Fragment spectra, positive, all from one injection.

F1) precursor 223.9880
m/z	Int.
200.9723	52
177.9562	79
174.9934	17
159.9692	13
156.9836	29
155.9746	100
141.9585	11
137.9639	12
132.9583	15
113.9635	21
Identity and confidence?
Reads as inorganic or metal-containing ion. It comes off at 12.8 min.

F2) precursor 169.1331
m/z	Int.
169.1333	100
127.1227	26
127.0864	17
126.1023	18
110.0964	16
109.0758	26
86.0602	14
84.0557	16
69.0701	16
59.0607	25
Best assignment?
Ion C9H17N2O+, likely [M+H]+ of C9H16N2O; structure open. It comes off at 12.8 min.
Assigned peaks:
- m/z 169.1333 precursor
- m/z 127.1227 C7H15N2+ (C2H2O lost)
- m/z 127.0864 C6H11N2O+ (C3H6 lost)
- m/z 110.0964 C7H12N+ (C2H5NO lost)
- m/z 109.0758 C6H9N2+ (C3H8O lost)
- m/z 86.0602 C4H8NO+ (C5H9N lost)
- m/z 69.0701 C5H9+
- m/z 59.0607 C2H7N2+

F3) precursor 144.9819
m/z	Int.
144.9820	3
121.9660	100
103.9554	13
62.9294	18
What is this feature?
Reads as inorganic or metal-containing ion. It comes off at 12.8 min.

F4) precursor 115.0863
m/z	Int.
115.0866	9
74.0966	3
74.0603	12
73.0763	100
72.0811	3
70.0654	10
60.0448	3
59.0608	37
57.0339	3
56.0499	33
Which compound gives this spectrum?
Ion C5H11N2O+, likely [M+H]+ of C5H10N2O; structure open. It comes off at 12.8 min.
Assigned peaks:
- m/z 115.0866 precursor
- m/z 74.0603 C3H8NO+ (C2H3N lost)
- m/z 73.0763 C3H9N2+ (C2H2O lost)
- m/z 70.0654 C4H8N+ (CH3NO lost)
- m/z 59.0608 C2H7N2+ (C3H4O lost)
- m/z 56.0499 C3H6N+ (C2H5NO lost)
Chance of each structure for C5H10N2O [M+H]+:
- N-(1-aminopropylidene)acetamide, CCC(N)=NC(C)=O 12%
- N-ethanimidoyl-N-methylacetamide, CC(=N)N(C)C(C)=O 5%
- none of these 83%

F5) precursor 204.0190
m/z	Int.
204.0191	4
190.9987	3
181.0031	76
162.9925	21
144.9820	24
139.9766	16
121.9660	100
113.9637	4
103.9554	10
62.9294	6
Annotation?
Reads as metal adduct ion. It comes off at 12.8 min.

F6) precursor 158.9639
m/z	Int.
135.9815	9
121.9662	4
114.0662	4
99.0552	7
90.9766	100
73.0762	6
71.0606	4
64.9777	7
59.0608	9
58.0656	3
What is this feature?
Reads as inorganic or metal-containing ion. It comes off at 12.8 min.

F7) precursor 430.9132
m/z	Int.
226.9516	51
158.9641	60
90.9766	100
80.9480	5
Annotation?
Probably not a sample metabolite as such: salt cluster ion, C6H6O12Na7+. It comes off at 12.8 min.

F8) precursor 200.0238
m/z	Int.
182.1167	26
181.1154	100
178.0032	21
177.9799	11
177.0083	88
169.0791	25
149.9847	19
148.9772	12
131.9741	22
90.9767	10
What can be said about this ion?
Probably not a sample metabolite as such: iron adduct ion, FeC6H12N2O2+. It comes off at 12.8 min.

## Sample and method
Sample origin: Homo sapiens
Mass spectrometer: Q Exactive
Method: Kinetex 2.6 um C18
Dose: dilution factor 25
Material: serum (NIST SRM 1950)
Extract: 80% ethanol
Study: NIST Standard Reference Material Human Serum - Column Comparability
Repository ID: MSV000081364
